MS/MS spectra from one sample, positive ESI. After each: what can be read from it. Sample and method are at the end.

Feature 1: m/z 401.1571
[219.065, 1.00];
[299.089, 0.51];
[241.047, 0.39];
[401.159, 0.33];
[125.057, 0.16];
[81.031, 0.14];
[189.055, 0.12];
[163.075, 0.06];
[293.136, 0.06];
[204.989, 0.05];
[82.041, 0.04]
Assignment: [M+Na]+ of C20H26O7; best candidate, uncertain: COc1cc2oc(=O)ccc2cc1C(OC(=O)CC(C)C)C(O)C(C)(C)O. Class: Coumarins and derivatives. Retention 327 s.
Candidates for C20H26O7 [M+Na]+, with the chance of each: COc1cc2oc(=O)ccc2cc1C(OC(=O)CC(C)C)C(O)C(C)(C)O, p=0.53; COc1cc2oc(=O)ccc2cc1C(O)C(OC(=O)CC(C)C)C(C)(C)O, p=0.17; CCC(C)C(=O)OC(C(O)c1cc2ccc(=O)oc2cc1OC)C(C)(C)O, p=0.03; something else, p=0.27
Fragment ions: 81.031 = C3H6NaO+; 125.057 = C5H10NaO2+; 163.075 = C10H11O2+; 189.055 = C11H9O3+; 219.065 = C12H11O4+; 241.047 = C12H10NaO4+; 293.136 = C14H22NaO5+; 299.089 = C15H16NaO5+; 401.159 = C20H26NaO7+ precursor

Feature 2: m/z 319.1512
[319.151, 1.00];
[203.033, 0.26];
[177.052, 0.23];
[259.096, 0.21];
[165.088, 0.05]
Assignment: Ion formula C16H24NaO5+; adduct and structure open. Retention 327 s.

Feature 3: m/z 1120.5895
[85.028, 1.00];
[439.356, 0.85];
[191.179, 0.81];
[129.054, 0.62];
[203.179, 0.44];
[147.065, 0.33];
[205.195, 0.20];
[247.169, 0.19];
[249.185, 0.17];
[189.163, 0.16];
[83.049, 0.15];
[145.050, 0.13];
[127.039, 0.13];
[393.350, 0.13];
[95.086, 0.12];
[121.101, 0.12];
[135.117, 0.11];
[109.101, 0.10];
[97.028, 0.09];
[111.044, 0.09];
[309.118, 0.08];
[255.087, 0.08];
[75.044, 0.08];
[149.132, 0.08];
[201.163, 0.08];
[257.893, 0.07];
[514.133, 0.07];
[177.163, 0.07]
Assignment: Tentatively CC1OC(OC2C(CO)OC(OC(=O)C34CCC(C)(C)CC3C3=CCC5C6(C)CCC(OC7OC(C(=O)O)C(O)C(O)C7OC7OC(CO)C(O)C(O)C7O)C(C)(C)C6CCC5(C)C3(C)CC4)C(O)C2O)C(O)C(O)C1O or a related isomer (C54H86O23, [M+NH4]+). Class: Prenol lipids. Retention 326 s.
Candidates for C54H86O23 [M+NH4]+, with the chance of each: Cyaonoside A, CC1OC(OC2C(O)C(C(=O)O)OC(OC3CCC4(C)C(CCC5(C)C4CC=C4C6CC(C)(C)CCC6(C(=O)OC6OC(CO)C(O)C(O)C6O)CCC45C)C3(C)C)C2OC2OC(CO)C(O)C(O)C2O)C(O)C(O)C1O, p=0.21; CC1OC(OC2C(OC3C(OC4CCC5(C)C(CCC6(C)C5CC=C5C7CC(C)(C)CCC7(C(=O)OC7OC(CO)C(O)C(O)C7O)CCC56C)C4(C)C)OC(C(=O)O)C(O)C3O)OC(CO)C(O)C2O)C(O)C(O)C1O, p=0.19; CC1OC(OC2C(O)C(CO)OC(OC3C(OC4CCC5(C)C(CCC6(C)C5CC=C5C7CC(C)(C)CCC7(C(=O)OC7OC(CO)C(O)C(O)C7O)CCC56C)C4(C)C)OC(C(=O)O)C(O)C3O)C2O)C(O)C(O)C1O, p=0.09; CC1OC(OC2C(CO)OC(OC(=O)C34CCC(C)(C)CC3C3=CCC5C6(C)CCC(OC7OC(C(=O)O)C(O)C(O)C7OC7OC(CO)C(O)C(O)C7O)C(C)(C)C6CCC5(C)C3(C)CC4)C(O)C2O)C(O)C(O)C1O, p=0.06; something else, p=0.45
Fragment ions: 75.044 = C3H7O2+; 83.049 = C5H7O+; 85.028 = C4H5O2+; 95.086 = C7H11+; 97.028 = C5H5O2+; 109.101 = C8H13+; 111.044 = C6H7O2+; 121.101 = C9H13+; 127.039 = C6H7O3+; 129.054 = C6H9O3+; 135.117 = C10H15+; 145.050 = C6H9O4+; 147.065 = C6H11O4+; 149.132 = C11H17+; 177.163 = C13H21+; 189.163 = C14H21+; 191.179 = C14H23+; 201.163 = C15H21+; 203.179 = C15H23+; 205.195 = C15H25+; 247.169 = C16H23O2+; 249.185 = C16H25O2+; 255.087 = C12H15O6+; 309.118 = C12H21O9+; 393.350 = C29H45+; 439.356 = C30H47O2+; 514.133 = C25H24NO11+

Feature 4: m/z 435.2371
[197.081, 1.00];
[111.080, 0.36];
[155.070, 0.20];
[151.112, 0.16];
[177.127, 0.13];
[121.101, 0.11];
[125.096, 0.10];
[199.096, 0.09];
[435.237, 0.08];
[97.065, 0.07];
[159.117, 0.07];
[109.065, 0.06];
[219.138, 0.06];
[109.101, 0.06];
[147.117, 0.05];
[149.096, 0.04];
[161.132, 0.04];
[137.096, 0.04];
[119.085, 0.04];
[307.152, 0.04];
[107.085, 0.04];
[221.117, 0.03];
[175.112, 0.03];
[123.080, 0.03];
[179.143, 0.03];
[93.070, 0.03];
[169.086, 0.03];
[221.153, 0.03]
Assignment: Likely Penicyrone B, COc1c(C)c(C(C)(O)C=C(C)C(O)C(C)=CC2(C)OC(C)C3(C)OC23)oc(=O)c1C or a close isomer (C24H34O7, [M+H]+). Retention 319 s.
Candidates for C24H34O7 [M+H]+, with the chance of each: Penicyrone B, COc1c(C)c(C(C)(O)C=C(C)C(O)C(C)=CC2(C)OC(C)C3(C)OC23)oc(=O)c1C, p=0.07; Verrucosidinol, COc1c(C)c(C(C)(O)C(O)C(C)=CC(C)=CC2(C)OC(C)C3(C)OC23)oc(=O)c1C, p=0.06; something else, p=0.87
Fragment ions: 97.065 = C6H9O+; 109.065 = C7H9O+; 109.101 = C8H13+; 111.080 = C7H11O+; 121.101 = C9H13+; 125.096 = C8H13O+; 137.096 = C9H13O+; 147.117 = C11H15+; 149.096 = C10H13O+; 151.112 = C10H15O+; 155.070 = C8H11O3+; 159.117 = C12H15+; 161.132 = C12H17+; 177.127 = C12H17O+; 197.081 = C10H13O4+; 199.096 = C10H15O4+; 219.138 = C14H19O2+; 435.237 = C24H35O7+ precursor

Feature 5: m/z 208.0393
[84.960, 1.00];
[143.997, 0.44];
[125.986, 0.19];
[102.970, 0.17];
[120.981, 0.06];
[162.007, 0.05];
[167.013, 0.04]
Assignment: Likely calcium adduct ion: CaC7H10N3O2+. Retention 314 s.

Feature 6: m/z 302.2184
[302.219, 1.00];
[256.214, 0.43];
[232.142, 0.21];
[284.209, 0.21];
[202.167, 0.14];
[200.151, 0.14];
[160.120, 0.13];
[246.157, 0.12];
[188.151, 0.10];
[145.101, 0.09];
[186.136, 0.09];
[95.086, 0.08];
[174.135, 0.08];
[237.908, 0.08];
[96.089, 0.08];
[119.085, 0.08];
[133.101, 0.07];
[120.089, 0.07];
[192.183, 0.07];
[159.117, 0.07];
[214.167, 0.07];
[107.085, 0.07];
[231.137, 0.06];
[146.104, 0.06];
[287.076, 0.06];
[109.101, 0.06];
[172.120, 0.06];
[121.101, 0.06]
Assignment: Losses from the precursor: CH2O2 to 256.214. Small ions: 133.101 C10H13+, 121.101 C9H13+, 119.085 C9H11+, 109.101 C8H13+, 107.085 C8H11+, 95.086 C7H11+. Retention 346 s.

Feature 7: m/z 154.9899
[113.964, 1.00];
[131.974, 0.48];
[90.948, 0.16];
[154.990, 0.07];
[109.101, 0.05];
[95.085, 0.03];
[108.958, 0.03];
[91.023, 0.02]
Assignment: Likely iron adduct ion: FeC4H7N2O+. Retention 330 s.

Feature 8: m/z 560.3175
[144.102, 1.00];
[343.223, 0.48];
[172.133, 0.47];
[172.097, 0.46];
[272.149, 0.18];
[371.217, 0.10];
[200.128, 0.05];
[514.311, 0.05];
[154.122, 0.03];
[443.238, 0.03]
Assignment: Tentatively CC(OC(=O)C(NC(=O)C(OC(=O)C(NC(=O)C(C)OC(=O)C(N)C(C)C)C(C)C)C(C)C)C(C)C)C(=O)O or a related isomer (C26H45N3O10, [M+H]+). Class: Peptidomimetics. Retention 351 s.
Candidates for C26H45N3O10 [M+H]+, with the chance of each: CC(O)C(=O)NC(C(=O)OC(C(=O)NC(C(=O)OC(C)C(=O)NC(C(=O)O)C(C)C)C(C)C)C(C)C)C(C)C, p=0.18; CC(OC(=O)C(NC(=O)C(OC(=O)C(NC(=O)C(C)OC(=O)C(N)C(C)C)C(C)C)C(C)C)C(C)C)C(=O)O, p=0.05; something else, p=0.77
Fragment ions: 144.102 = C7H14NO2+; 172.097 = C8H14NO3+; 172.133 = C9H18NO2+; 200.128 = C10H18NO3+; 272.149 = C13H22NO5+; 343.223 = C17H31N2O5+; 371.217 = C18H31N2O6+; 514.311 = C25H44N3O8+ loss of CH2O2

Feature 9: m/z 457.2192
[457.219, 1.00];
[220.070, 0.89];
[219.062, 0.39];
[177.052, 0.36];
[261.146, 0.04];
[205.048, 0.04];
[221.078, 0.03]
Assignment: Tentatively Verrucosidinol, COc1c(C)c(C(C)(O)C(O)C(C)=CC(C)=CC2(C)OC(C)C3(C)OC23)oc(=O)c1C or a related isomer (C24H34O7, [M+Na]+). Retention 323 s.
Candidates for C24H34O7 [M+Na]+, with the chance of each: Penicyrone B, COc1c(C)c(C(C)(O)C=C(C)C(O)C(C)=CC2(C)OC(C)C3(C)OC23)oc(=O)c1C, p=0.23; Verrucosidinol, COc1c(C)c(C(C)(O)C(O)C(C)=CC(C)=CC2(C)OC(C)C3(C)OC23)oc(=O)c1C, p=0.12; Methyl norpenicyrone, COc1cc(=O)oc(C(C)(O)C=C(C)C(OC)C(C)=CC2(C)OC(C)C3(C)OC23)c1C, p=0.05; something else, p=0.60
Fragment ions: 177.052 = C8H10NaO3+; 205.048 = C9H10NaO4+; 219.062 = C10H12NaO4+; 220.070 = C10H13NaO4+•; 261.146 = C14H22NaO3+; 457.219 = C24H34NaO7+ precursor

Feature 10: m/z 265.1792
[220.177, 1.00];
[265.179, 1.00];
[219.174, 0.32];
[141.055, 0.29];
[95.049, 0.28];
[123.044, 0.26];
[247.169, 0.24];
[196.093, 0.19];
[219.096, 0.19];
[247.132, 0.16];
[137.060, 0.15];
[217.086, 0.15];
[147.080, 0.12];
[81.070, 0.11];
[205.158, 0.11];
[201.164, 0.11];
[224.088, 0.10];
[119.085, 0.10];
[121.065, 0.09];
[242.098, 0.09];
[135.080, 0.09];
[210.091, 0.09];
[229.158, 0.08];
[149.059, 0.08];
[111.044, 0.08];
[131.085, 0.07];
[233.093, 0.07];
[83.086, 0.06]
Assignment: Ion formula C16H25O3+; adduct and structure open. Retention 310 s.
Fragment ions: 81.070 = C6H9+; 83.086 = C6H11+; 95.049 = C6H7O+; 111.044 = C6H7O2+; 119.085 = C9H11+; 121.065 = C8H9O+; 123.044 = C7H7O2+; 131.085 = C10H11+; 135.080 = C9H11O+; 137.060 = C8H9O2+; 141.055 = C7H9O3+; 147.080 = C10H11O+; 149.059 = C9H9O2+; 201.164 = C15H21+ loss of CH2O2 + H2O; 205.158 = C14H21O+ loss of C2H4O2; 219.174 = C15H23O+ loss of CH2O2; 229.158 = C16H21O+ loss of 2 H2O; 247.169 = C16H23O2+ loss of H2O; 265.179 = C16H25O3+ precursor

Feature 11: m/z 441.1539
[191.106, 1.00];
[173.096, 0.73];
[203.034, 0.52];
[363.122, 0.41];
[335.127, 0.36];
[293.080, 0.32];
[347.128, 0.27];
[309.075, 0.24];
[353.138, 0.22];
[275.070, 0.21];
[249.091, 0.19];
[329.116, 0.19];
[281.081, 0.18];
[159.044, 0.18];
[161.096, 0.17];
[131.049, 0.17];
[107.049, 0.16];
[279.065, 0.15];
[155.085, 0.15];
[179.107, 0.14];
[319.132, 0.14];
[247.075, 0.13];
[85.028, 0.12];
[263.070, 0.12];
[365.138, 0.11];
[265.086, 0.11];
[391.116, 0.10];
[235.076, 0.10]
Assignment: Likely calcium adduct ion: CaC16H30N2O8Na+. Retention 335 s.

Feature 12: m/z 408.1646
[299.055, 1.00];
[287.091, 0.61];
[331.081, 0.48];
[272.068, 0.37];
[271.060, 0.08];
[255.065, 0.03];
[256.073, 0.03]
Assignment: Likely formula C20H22O8 ([M+NH4]+, ion C20H26NO8+). Class: Benzene and substituted derivatives. Retention 345 s.
Candidates for C20H22O8 [M+NH4]+, with the chance of each: CCCOC(=O)c1c(O)cc(C)cc1Oc1c(OC)cc(O)cc1C(=O)OC (in silico), p=0.20; something else, p=0.80
Fragment ions: 272.068 = C15H12O5+•; 287.091 = C16H15O5+; 331.081 = C17H15O7+ loss of C3H11NO

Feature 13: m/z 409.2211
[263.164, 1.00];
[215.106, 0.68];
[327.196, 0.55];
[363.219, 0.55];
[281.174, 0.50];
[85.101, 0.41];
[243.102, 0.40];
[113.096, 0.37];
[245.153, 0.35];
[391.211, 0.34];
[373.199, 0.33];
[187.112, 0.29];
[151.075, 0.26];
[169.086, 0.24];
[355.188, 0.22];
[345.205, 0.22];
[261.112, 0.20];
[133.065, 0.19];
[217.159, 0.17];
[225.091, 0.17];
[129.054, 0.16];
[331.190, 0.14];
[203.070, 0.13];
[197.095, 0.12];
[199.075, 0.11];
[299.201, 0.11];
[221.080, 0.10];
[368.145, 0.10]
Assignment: Likely formula C22H32O7 ([M+H]+, ion C22H33O7+). Retention 309 s.
Candidates for C22H32O7 [M+H]+, with the chance of each: Trichodermatide A, CCCCCCC1OC23CCC(O)C4(O)OC5=C(C(=O)C(O)CC5)C(CC1O2)C34, p=0.41; something else, p=0.59
Fragment ions: 85.101 = C6H13+; 113.096 = C7H13O+; 129.054 = C6H9O3+; 133.065 = C9H9O+; 151.075 = C9H11O2+; 169.086 = C9H13O3+; 187.112 = C13H15O+; 197.095 = C14H13O+; 199.075 = C13H11O2+; 203.070 = C12H11O3+; 215.106 = C14H15O2+; 217.159 = C15H21O+; 221.080 = C12H13O4+; 245.153 = C16H21O2+; 261.112 = C15H17O4+; 263.164 = C16H23O3+; 281.174 = C16H25O4+; 299.201 = C20H27O2+; 327.196 = C21H27O3+ loss of CH6O4; 331.190 = C20H27O4+ loss of C2H6O3; 345.205 = C21H29O4+ loss of CH2O2 + H2O; 391.211 = C22H31O6+ loss of H2O

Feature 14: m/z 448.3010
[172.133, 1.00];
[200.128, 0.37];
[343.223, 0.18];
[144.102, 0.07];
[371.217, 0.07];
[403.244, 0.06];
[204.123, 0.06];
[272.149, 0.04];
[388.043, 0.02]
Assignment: Likely formula C21H38N2O7 ([M+NH4]+, ion C21H42N3O7+). Retention 344 s.
Fragment ions: 144.102 = C7H14NO2+; 172.133 = C9H18NO2+; 200.128 = C10H18NO3+; 204.123 = C9H18NO4+; 272.149 = C13H22NO5+; 343.223 = C17H31N2O5+; 371.217 = C18H31N2O6+ loss of C3H11NO; 403.244 = C19H35N2O7+ loss of C2H7N

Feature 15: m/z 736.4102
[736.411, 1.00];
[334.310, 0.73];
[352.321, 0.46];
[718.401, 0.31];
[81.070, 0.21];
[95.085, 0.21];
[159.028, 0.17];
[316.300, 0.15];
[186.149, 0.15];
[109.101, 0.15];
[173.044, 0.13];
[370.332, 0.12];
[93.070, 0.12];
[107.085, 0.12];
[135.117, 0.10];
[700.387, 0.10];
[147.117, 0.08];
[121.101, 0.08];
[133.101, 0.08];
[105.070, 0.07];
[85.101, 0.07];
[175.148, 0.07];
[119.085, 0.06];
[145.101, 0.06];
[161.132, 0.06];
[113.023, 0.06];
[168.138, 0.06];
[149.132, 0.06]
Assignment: Likely formula C35H61NO15 ([M+H]+, ion C35H62NO15+). Class: Carboxylic acids and derivatives. Retention 320 s.
Fragment ions: 81.070 = C6H9+; 85.101 = C6H13+; 93.070 = C7H9+; 95.085 = C7H11+; 105.070 = C8H9+; 107.085 = C8H11+; 109.101 = C8H13+; 113.023 = C5H5O3+; 119.085 = C9H11+; 121.101 = C9H13+; 133.101 = C10H13+; 135.117 = C10H15+; 145.101 = C11H13+; 147.117 = C11H15+; 149.132 = C11H17+; 159.028 = C6H7O5+; 161.132 = C12H17+; 168.138 = C10H18NO+; 173.044 = C7H9O5+; 175.148 = C13H19+; 186.149 = C10H20NO2+; 316.300 = C22H38N+; 334.310 = C22H40NO+; 352.321 = C22H42NO2+; 370.332 = C22H44NO3+; 700.387 = C35H58NO13+ loss of 2 H2O; 718.401 = C35H60NO14+ loss of H2O; 736.411 = C35H62NO15+ precursor

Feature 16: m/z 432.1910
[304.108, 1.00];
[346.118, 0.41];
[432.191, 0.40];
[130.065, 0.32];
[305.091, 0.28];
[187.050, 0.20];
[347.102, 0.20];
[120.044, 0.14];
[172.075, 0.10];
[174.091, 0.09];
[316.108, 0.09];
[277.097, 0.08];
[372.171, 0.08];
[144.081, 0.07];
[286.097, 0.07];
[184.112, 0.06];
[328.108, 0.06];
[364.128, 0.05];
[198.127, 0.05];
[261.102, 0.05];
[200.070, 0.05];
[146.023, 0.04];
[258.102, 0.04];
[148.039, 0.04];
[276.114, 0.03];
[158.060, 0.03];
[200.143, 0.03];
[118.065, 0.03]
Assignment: [M+H]+ of C25H25N3O4; best candidate, uncertain: Asterrelenin, C=CC(C)(C)C12CC3(O)C(=O)Nc4ccccc4C(=O)N3C1N(C(C)=O)c1ccccc12. Class: Indoles and derivatives. Retention 321 s.
Candidates for C25H25N3O4 [M+H]+, with the chance of each: Asterrelenin, C=CC(C)(C)C12CC3(O)C(=O)Nc4ccccc4C(=O)N3C1N(C(C)=O)c1ccccc12, p=0.63; LL-S490beta, C=CC(C)(C)C12CC3C(=O)Nc4ccccc4C(=O)N3C1N(OC(C)=O)c1ccccc12, p=0.03; something else, p=0.34
Fragment ions: 120.044 = C7H6NO+; 130.065 = C9H8N+; 144.081 = C10H10N+; 172.075 = C11H10NO+; 174.091 = C11H12NO+; 184.112 = C13H14N+; 187.050 = C10H7N2O2+; 198.127 = C14H16N+; 200.070 = C12H10NO2+; 261.102 = C17H13N2O+; 277.097 = C17H13N2O2+; 286.097 = C18H12N3O+; 304.108 = C18H14N3O2+; 305.091 = C18H13N2O3+; 316.108 = C19H14N3O2+; 328.108 = C20H14N3O2+; 346.118 = C20H16N3O3+ loss of C5H10O; 347.102 = C20H15N2O4+ loss of C5H11N; 364.128 = C20H18N3O4+ loss of C5H8; 372.171 = C23H22N3O2+ loss of C2H4O2; 432.191 = C25H26N3O4+ precursor

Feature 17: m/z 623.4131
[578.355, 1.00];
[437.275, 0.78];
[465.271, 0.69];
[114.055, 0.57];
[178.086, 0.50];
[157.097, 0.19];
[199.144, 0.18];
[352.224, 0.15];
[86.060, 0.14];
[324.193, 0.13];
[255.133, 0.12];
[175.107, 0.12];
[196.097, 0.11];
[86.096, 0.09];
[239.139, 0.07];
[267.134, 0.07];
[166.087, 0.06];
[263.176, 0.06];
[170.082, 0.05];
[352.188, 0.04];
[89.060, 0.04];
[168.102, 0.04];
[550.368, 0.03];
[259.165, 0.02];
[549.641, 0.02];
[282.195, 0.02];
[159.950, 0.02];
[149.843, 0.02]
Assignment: Likely formula C31H51N5O7 ([M+NH4]+, ion C31H55N6O7+). Retention 351 s.
Fragment ions: 86.060 = C4H8NO+; 86.096 = C5H12N+; 114.055 = C5H8NO2+; 157.097 = C7H13N2O2+; 166.087 = C9H12NO2+; 170.082 = C8H12NO3+; 175.107 = C7H15N2O3+; 178.086 = C10H12NO2+; 196.097 = C10H14NO3+; 199.144 = C10H19N2O2+; 239.139 = C12H19N2O3+; 255.133 = C12H19N2O4+; 263.176 = C15H23N2O2+; 324.193 = C18H28O5+•; 352.224 = C20H32O5+•; 437.275 = C22H37N4O5+; 465.271 = C23H37N4O6+; 578.355 = C29H48N5O7+ loss of C2H7N

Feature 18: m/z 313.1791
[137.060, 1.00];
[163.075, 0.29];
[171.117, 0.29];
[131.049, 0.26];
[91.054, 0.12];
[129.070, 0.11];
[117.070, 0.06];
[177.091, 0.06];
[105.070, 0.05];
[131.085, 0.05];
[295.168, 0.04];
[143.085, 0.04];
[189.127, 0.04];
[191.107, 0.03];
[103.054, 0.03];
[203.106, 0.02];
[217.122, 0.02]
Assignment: [M+H-H2O]+ of C20H26O4; best candidate, uncertain: 1-(4-hydroxy-3-methoxyphenyl)-7-phenylheptane-3,5-diol, COc1cc(CCC(O)CC(O)CCc2ccccc2)ccc1O. Retention 337 s.
Candidates, with the chance of each: 1-(4-hydroxy-3-methoxyphenyl)-7-phenylheptane-3,5-diol, COc1cc(CCC(O)CC(O)CCc2ccccc2)ccc1O as [M+H-H2O]+, p=0.68; Yakuchinone-A, COc1cc(CCC(=O)CCCCc2ccccc2)ccc1O as [M+H]+, p=0.10; 7-(4-hydroxy-3-methoxyphenyl)-1-phenylheptan-3-one, COc1cc(CCCCC(=O)CCc2ccccc2)ccc1O as [M+H]+, p=0.04; something else, p=0.18
Fragment ions: 91.054 = C7H7+; 105.070 = C8H9+; 117.070 = C9H9+; 129.070 = C10H9+; 131.049 = C9H7O+; 131.085 = C10H11+; 137.060 = C8H9O2+; 163.075 = C10H11O2+; 171.117 = C13H15+; 177.091 = C11H13O2+

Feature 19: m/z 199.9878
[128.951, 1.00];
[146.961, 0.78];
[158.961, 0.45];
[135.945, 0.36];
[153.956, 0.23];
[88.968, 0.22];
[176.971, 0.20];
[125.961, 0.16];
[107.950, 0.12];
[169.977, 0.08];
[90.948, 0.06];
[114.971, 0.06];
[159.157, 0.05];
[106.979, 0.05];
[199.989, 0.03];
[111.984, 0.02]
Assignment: Likely inorganic or metal-containing ion. Retention 303 s.

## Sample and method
MS platform: Q Exactive
Sample: treatment: post-column water (control); material: NIH natural product standard mixture
Study: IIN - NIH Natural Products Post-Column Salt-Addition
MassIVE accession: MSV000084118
